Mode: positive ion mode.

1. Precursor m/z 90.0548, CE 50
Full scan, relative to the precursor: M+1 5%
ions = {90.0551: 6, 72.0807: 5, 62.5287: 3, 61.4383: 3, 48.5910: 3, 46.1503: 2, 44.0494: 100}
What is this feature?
Likely formula C3H7NO2 ([M+H]+, ion C3H8NO2+). Class: Carboxylic acids and derivatives. Estimated probability 0.99. Retention time: 517 s.
Candidates for C3H7NO2 [M+H]+, with the chance of each: Alanine, CC(N)C(=O)O: 26%; Sarcosine, CNCC(=O)O: 13%; something else: 61%
Peak assignments: m/z 90.0551 C3H8NO2+ (precursor); m/z 44.0494 C2H6N+

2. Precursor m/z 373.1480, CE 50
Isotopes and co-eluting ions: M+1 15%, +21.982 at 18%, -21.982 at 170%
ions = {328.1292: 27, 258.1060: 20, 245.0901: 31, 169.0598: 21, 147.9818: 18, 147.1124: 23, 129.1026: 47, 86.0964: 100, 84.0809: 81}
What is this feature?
Best ion formula, uncertain: C16H22N4NaO5+. Estimated probability 0.51. Retention time: 515 s.
Peak assignments: m/z 258.1060 C8H17N3NaO5+; m/z 245.0901 C11H14N2NaO3+; m/z 169.0598 C7H9N2O3+; m/z 147.1124 C6H15N2O2+; m/z 129.1026 C6H13N2O+; m/z 86.0964 C5H12N+; m/z 84.0809 C5H10N+

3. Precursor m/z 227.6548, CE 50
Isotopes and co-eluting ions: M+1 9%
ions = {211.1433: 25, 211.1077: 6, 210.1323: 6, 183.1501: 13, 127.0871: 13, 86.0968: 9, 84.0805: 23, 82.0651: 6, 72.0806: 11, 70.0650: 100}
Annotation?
Unknown. Retention time: 515 s.

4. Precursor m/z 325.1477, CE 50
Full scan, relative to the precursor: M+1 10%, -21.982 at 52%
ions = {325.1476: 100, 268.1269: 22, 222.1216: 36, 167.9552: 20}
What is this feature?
Best ion formula, uncertain: C12H22N4NaO5+. Estimated probability 0.51. Retention time: 518 s.
Candidates for C12H22N4O5 [M+Na]+, with the chance of each: CC(C)CC(NC(=O)CN)C(=O)NCC(=O)NCC(=O)O: 40%; something else: 60%
Peak assignments: m/z 325.1476 C12H22N4NaO5+ (precursor); m/z 268.1269 C10H19N3NaO4+; m/z 222.1216 C9H17N3NaO2+

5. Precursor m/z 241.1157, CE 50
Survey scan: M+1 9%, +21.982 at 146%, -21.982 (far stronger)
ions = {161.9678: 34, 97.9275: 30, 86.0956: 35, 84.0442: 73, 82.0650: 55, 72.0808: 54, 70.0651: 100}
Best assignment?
Likely formula C9H18N2O4 ([M+Na]+, ion C9H18N2NaO4+). Class: Carboxylic acids and derivatives. A better scan would help confirm this. Estimated probability 0.79. Retention time: 518 s.
Peak assignments: m/z 86.0956 C5H12N+; m/z 84.0442 C4H6NO+; m/z 82.0650 C5H8N+; m/z 72.0808 C4H10N+; m/z 70.0651 C4H8N+

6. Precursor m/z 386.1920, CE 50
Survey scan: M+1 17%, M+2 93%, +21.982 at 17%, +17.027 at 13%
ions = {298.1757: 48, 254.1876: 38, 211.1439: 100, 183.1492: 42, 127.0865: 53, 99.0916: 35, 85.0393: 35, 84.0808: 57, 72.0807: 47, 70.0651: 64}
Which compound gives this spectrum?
Best ion formula, uncertain: C17H28N3O7+. Estimated probability 0.83. Retention time: 517 s.
Peak assignments: m/z 298.1757 C14H24N3O4+; m/z 211.1439 C11H19N2O2+; m/z 183.1492 C10H19N2O+; m/z 127.0865 C6H11N2O+; m/z 99.0916 C5H11N2+; m/z 85.0393 C3H5N2O+; m/z 84.0808 C5H10N+; m/z 72.0807 C4H10N+; m/z 70.0651 C4H8N+

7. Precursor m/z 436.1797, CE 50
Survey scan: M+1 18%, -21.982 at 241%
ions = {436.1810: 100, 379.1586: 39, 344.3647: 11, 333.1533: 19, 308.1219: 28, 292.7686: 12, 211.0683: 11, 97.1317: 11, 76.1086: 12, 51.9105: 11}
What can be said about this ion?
Likely formula C17H27N5O7 ([M+Na]+, ion C17H27N5NaO7+). Class: Polypeptides. A better scan would help confirm this. Estimated probability 0.86. Retention time: 518 s.
Candidates for C17H27N5O7 [M+Na]+, with the chance of each: CC(=O)NC(C)C(=O)N1CCCC1C(=O)NCC(=O)NC(C)C(=O)NCC(=O)O (in silico): 11%; something else: 89%
Peak assignments: m/z 436.1810 C17H27N5NaO7+ (precursor); m/z 379.1586 C15H24N4NaO6+; m/z 333.1533 C14H22N4NaO4+; m/z 308.1219 C12H19N3NaO5+; m/z 211.0683 C7H12N2NaO4+

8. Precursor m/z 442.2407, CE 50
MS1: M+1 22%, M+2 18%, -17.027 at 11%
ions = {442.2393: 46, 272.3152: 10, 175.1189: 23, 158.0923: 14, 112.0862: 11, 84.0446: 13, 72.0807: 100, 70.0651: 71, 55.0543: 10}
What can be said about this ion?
Small ions: 158.0923 C6H12N3O2+, 84.0446 C4H6NO+, 72.0807 C4H10N+, 70.0651 C4H8N+, 55.0543 C4H7+. Retention time: 517 s.

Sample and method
Mass spectrometer: Thermo Orbitrap Exploris 240
Run type: pooled QC
Sample: material: Bacterial cells
Title: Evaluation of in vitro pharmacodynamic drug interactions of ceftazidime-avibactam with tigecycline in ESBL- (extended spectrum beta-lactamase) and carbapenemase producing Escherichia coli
